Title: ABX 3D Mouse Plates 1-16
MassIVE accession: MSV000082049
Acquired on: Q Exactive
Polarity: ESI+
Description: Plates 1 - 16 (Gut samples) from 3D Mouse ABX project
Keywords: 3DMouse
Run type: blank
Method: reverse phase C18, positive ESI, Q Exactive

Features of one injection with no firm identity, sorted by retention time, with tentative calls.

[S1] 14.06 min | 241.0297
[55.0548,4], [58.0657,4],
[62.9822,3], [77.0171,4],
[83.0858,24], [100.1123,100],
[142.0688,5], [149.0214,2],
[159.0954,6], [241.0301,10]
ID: Formula: undetermined. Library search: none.

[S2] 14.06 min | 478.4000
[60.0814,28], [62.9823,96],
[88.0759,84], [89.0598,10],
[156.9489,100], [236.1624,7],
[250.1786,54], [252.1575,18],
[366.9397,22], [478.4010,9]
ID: Fragments with one fitting formula: 89.0598 C4H9O2+, 88.0759 C4H10NO+, 60.0814 C3H10N+. Formula: undetermined. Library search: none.

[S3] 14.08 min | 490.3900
[62.9822,13], [83.0859,10] [C6H11+],
[89.0599,3], [100.1123,100] [C6H14N+],
[149.0237,3], [156.9487,14],
[222.9692,3], [227.1999,7] [C14H27O2+],
[266.9592,20]
ID: Best ion formula, uncertain: C30H52NO4+. (p = 0.87)

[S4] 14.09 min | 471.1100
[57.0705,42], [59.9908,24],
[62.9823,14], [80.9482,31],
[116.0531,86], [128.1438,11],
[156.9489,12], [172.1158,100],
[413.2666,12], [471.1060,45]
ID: Fragments with one fitting formula: 128.1438 C8H18N+, 57.0705 C4H9+. Formula: undetermined. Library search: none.

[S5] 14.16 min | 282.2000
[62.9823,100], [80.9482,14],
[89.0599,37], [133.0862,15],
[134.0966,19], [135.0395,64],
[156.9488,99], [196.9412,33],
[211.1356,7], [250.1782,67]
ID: Fragments with one fitting formula: 134.0966 C9H12N+. Formula: undetermined. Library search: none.

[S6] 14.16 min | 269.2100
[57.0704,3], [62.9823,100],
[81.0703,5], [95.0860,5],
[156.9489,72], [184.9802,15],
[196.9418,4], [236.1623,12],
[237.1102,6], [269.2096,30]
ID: Fragments with one fitting formula: 95.0860 C7H11+, 81.0703 C6H9+. Formula: undetermined. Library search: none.

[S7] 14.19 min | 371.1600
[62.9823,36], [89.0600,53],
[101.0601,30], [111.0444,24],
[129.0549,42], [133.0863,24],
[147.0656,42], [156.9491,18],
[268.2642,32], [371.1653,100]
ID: Fragments with one fitting formula: 89.0600 C4H9O2+. Candidate ion formulas, none certain: C20H23N2O5+ (score 0.42, explains 56%). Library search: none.

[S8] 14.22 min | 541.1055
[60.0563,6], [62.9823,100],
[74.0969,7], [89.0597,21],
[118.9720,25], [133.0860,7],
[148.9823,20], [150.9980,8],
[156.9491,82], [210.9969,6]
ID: Fragments with one fitting formula: 89.0597 C4H9O2+, 74.0969 C4H12N+. Formula: undetermined. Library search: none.

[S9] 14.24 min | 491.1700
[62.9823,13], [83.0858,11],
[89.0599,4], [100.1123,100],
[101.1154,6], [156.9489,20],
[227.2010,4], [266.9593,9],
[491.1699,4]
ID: Fragments with one fitting formula: 100.1123 C6H14N+, 83.0858 C6H11+. Formula: undetermined. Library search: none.

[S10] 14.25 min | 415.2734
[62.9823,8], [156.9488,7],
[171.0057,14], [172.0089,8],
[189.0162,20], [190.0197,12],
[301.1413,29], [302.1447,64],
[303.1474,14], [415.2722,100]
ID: Formula: undetermined. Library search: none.

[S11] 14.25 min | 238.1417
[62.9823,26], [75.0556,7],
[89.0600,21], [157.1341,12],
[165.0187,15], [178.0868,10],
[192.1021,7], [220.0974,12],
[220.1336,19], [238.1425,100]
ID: Fragments with one fitting formula: 157.1341 C8H17N2O+, 89.0600 C4H9O2+, 75.0556 C2H7N2O+. Formula: undetermined. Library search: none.

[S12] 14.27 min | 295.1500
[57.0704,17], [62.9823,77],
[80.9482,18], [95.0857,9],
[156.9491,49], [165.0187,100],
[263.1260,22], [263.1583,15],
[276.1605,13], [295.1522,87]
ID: Fragments with one fitting formula: 95.0857 C7H11+, 57.0704 C4H9+. Formula: undetermined. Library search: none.

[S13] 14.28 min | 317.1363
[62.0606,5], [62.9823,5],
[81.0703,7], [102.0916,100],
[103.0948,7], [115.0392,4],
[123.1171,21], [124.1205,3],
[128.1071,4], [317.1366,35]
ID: Fragments with one fitting formula: 123.1171 C9H15+, 81.0703 C6H9+, 62.0606 C2H8NO+. Formula: undetermined. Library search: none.

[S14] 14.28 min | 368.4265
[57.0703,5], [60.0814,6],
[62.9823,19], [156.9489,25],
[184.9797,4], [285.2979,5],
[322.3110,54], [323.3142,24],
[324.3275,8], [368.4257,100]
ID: Best ion formula, uncertain: C25H54N+. This spectrum alone may not be enough to confirm it.

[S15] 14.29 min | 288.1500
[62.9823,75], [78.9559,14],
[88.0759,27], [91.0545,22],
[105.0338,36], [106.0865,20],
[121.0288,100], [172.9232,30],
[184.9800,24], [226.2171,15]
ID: Fragments with one fitting formula: 91.0545 C7H7+, 88.0759 C4H10NO+. Formula: undetermined. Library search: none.

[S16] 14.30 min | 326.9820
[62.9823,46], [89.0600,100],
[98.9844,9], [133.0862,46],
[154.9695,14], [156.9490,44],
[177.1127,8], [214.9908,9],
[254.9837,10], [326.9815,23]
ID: Fragments with one fitting formula: 89.0600 C4H9O2+. Formula: undetermined. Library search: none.

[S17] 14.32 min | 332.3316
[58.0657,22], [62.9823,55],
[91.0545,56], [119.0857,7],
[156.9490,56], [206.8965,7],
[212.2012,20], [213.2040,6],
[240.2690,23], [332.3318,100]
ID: Tentatively Benzyl-dimethyl-tetradecylammonium, CCCCCCCCCCCCCC[N+](C)(C)Cc1ccccc1 or a related isomer (C23H42N, [M]+).

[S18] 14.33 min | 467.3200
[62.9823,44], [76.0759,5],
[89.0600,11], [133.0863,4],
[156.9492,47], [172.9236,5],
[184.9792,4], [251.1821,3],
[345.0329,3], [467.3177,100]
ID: Fragments with one fitting formula: 89.0600 C4H9O2+, 76.0759 C3H10NO+. Formula: undetermined. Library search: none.

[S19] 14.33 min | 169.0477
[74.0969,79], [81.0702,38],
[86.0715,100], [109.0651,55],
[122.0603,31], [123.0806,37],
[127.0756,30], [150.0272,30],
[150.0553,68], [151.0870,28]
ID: Best ion formula, uncertain: C6H10NaO4+. This spectrum alone may not be enough to confirm it.

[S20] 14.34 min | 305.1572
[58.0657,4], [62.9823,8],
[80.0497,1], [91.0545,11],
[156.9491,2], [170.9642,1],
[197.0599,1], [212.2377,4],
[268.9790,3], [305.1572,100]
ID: Fragments with one fitting formula: 91.0545 C7H7+, 80.0497 C5H6N+, 58.0657 C3H8N+. Formula: undetermined. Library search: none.

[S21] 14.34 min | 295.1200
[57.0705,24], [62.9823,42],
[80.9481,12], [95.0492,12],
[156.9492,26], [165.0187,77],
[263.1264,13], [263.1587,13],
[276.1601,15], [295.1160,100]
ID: Fragments with one fitting formula: 57.0705 C4H9+. Formula: undetermined. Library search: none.

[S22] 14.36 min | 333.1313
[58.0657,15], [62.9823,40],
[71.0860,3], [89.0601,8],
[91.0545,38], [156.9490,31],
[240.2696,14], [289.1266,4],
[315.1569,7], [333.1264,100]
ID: Fragments with one fitting formula: 91.0545 C7H7+, 89.0601 C4H9O2+, 71.0860 C5H11+, 58.0657 C3H8N+. Formula: undetermined. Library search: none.

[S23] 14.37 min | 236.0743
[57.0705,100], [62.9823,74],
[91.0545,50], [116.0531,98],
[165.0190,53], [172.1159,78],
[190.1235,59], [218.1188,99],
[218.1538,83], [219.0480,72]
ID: Best ion formula, uncertain: C12H14NO2S+.

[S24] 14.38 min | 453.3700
[60.0813,11] [C3H10N+], [62.0606,5] [C2H8NO+],
[62.9823,32], [89.0601,8],
[95.0862,3], [156.9488,28],
[209.2014,4], [210.1856,100] [C13H24NO+],
[227.2139,21], [417.3498,3]
ID: Best ion formula, uncertain: C26H49N2O4+. Another ion of the same compound would help confirm this. (p = 0.73)

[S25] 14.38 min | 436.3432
[57.0704,11] [C4H9+], [62.9823,45],
[71.0859,11] [C5H11+], [89.0599,8],
[113.0603,9] [C6H9O2+], [149.0238,100] [C8H5O3+],
[156.9490,49], [167.0343,12] [C8H7O4+],
[250.1771,7], [436.3485,7]
ID: Best ion formula, uncertain: C26H46NO4+. (p = 0.81).
Chance of each structure for C26H42O4 [M+NH4]+: Dinonyl phthalate, CCCCCCCCCOC(=O)c1ccccc1C(=O)OCCCCCCCCC (17%) | Octyl decyl phthalate, CCCCCCCCCCOC(=O)c1ccccc1C(=O)OCCCCCCCC (7%) | 2-octadecoxycarbonylbenzoic acid, CCCCCCCCCCCCCCCCCCOC(=O)c1ccccc1C(=O)O (5%) | 2-(11-methylheptadecoxycarbonyl)benzoic acid, CCCCCCC(C)CCCCCCCCCCOC(=O)c1ccccc1C(=O)O (3%) | something else (68%)

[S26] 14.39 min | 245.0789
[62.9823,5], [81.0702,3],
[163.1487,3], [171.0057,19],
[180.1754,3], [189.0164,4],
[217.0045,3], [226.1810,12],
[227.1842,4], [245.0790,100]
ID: Tentatively Monobutyl phthalate, CCCCOC(=O)c1ccccc1C(=O)O or a related isomer (C12H14O4, [M+Na]+).

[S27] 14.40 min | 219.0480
[53.0392,7] [C4H5+], [77.0389,7] [C6H5+ phenyl],
[95.0494,100] [C6H7O+], [105.0450,15],
[141.0008,86] [C6H5O2S+ (*S(=O)(=O)c1ccccc1)], [191.0407,2],
[219.0479,58] [C12H11O2S+ precursor]
ID: Likely Diphenylsulfone, O=S(=O)(c1ccccc1)c1ccccc1 (C12H10O2S, [M+H]+). Class: Benzene and substituted derivatives. (p = 0.90).
Chance of each structure for C12H10O2S [M+H]+: Diphenylsulfone, O=S(=O)(c1ccccc1)c1ccccc1 (90%) | something else (10%)

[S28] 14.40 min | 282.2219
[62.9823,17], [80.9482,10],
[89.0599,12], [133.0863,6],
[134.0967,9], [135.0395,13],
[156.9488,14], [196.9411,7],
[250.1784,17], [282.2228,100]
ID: Best ion formula, uncertain: C20H28N+. This spectrum alone may not be enough to confirm it.

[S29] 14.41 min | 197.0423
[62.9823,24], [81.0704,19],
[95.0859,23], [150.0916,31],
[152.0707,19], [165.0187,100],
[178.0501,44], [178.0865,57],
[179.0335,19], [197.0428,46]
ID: Formula: undetermined. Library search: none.

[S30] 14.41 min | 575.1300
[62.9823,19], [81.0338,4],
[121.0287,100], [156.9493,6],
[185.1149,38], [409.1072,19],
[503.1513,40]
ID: Candidate ion formulas, none certain: C32H24NaO9+ (score 0.11, explains 81%). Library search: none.

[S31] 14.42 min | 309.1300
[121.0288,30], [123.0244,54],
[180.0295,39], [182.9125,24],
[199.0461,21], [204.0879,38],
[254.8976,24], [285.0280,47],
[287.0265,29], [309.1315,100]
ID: Probably not a sample metabolite as such: calcium adduct ion, CaC14H25N2OS+. (p = 0.51)

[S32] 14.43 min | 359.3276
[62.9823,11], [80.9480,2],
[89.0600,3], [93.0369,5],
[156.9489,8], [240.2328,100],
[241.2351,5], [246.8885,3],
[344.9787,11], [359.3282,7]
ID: Candidate ion formulas, none certain: C20H43N2O3+ (score 0.13, explains 44%). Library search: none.

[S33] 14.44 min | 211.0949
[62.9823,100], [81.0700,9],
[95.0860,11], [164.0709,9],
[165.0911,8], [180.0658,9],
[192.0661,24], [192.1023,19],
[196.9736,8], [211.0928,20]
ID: Best ion formula, uncertain: C9H16NaO4+. This spectrum alone may not be enough to confirm it.

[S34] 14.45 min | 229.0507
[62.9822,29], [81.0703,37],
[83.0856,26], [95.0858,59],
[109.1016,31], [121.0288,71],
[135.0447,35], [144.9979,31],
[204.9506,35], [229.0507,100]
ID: Formula: undetermined. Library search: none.
